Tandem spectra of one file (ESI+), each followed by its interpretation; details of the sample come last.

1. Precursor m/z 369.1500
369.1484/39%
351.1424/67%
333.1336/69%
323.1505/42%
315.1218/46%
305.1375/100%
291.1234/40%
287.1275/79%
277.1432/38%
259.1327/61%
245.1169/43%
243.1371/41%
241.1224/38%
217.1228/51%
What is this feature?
Unassigned. Retention 305 s.

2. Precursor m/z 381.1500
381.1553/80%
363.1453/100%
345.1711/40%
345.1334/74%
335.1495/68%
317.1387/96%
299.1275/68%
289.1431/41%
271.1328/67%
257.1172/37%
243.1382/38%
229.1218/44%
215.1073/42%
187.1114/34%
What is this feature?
Unassigned. Retention 296 s.

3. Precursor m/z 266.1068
266.1067/59% "precursor"
248.0962/19% "C11H14N5S+ loss of H2O"
231.0699/9% "C11H11N4S+ loss of H2O + NH3"
182.0496/100% "C6H8N5S+ loss of C5H8O"
Annotation?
Likely CSc1nc(NCC=C(C)CO)c2[nH]cnc2n1 (C11H15N5OS, [M+H]+). Retention 278 s.
Structure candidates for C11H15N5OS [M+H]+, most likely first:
  CSc1nc(NCC=C(C)CO)c2[nH]cnc2n1 0.80
  not listed 0.20

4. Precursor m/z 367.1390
367.1373/100% "precursor"
349.1664/51%
349.1288/92% "C18H21O7+ loss of H2O"
331.1541/67%
331.1175/59% "C18H19O6+ loss of 2 H2O"
321.1337/52% "C17H21O6+ loss of CH2O2"
303.1586/63%
303.1226/95% "C17H19O5+ loss of CH2O2 + H2O"
285.1484/56%
285.1122/49% "C17H17O4+ loss of CH6O4"
275.1280/53% "C16H19O4+ loss of C2H4O4"
257.1171/60% "C16H17O3+"
229.1222/57% "C15H17O2+"
215.1069/47% "C14H15O2+"
Which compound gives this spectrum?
Ion C18H23O8+, likely [M+H]+ of C18H22O8; structure open. Retention 289 s.

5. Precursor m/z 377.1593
361.1654/57%
361.1288/52% "C19H21O7+ loss of CH4"
343.1553/44%
343.1180/33% "C19H19O6+ loss of CH6O"
333.1328/31% "C18H21O6+ loss of C2H4O"
315.1593/59% "C19H23O4+ loss of CH2O3"
315.1224/51% "C18H19O5+ loss of C2H6O2"
297.1480/37% "C19H21O3+ loss of CH4O4"
287.1280/36% "C17H19O4+ loss of C3H6O3"
269.1515/32%
269.1200/32%
231.0771/100%
185.0714/46%
89.0598/41% "C4H9O2+"
Identity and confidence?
Ion formula C20H25O7+; adduct and structure open. A better scan would help confirm this. Retention 296 s.

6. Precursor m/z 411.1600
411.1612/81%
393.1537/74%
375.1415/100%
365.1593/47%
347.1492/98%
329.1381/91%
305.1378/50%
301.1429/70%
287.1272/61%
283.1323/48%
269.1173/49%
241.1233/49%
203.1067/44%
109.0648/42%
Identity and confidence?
Likely metal adduct ion. Retention 301 s.

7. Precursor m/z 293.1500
293.1481/100% "precursor"
276.1223/22% "C15H18NO4+ loss of NH3"
275.1324/19%
275.1009/18%
248.1280/55% "C14H18NO3+ loss of CH3NO"
232.1336/17% "C14H18NO2+ loss of CH3NO2"
230.1180/17% "C14H16NO2+ loss of CH5NO2"
229.1221/20%
202.1228/39% "C13H16NO+ loss of C2H5NO3"
196.0969/50% "C10H14NO3+ loss of C5H7NO"
178.0863/54% "C10H12NO2+"
164.0708/27% "C9H10NO2+"
159.1168/19% "C12H15+"
112.0758/53% "C6H10NO+"
Annotation?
Ion formula probably C15H21N2O4+. A better scan would help confirm this. Retention 279 s.

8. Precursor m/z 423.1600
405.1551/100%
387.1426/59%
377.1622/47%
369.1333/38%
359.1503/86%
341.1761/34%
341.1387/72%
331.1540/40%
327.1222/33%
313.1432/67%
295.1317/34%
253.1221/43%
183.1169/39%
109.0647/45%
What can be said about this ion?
Likely calcium adduct ion: CaC16H33NO7S+. A better scan would help confirm this. Retention 290 s.

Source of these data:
Source given for the study: environmental samples
MS platform: Q Exactive
Study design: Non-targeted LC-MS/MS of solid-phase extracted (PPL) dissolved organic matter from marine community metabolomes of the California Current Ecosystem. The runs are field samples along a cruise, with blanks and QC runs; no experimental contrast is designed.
Sample: material: seawater dissolved organic matter; method: C18 reverse phase, positive ESI, Q Exactive; extract: PPL solid-phase extraction, methanol elution; latitude and longitude as deposited: 34.85 N, 121.54 W
Study: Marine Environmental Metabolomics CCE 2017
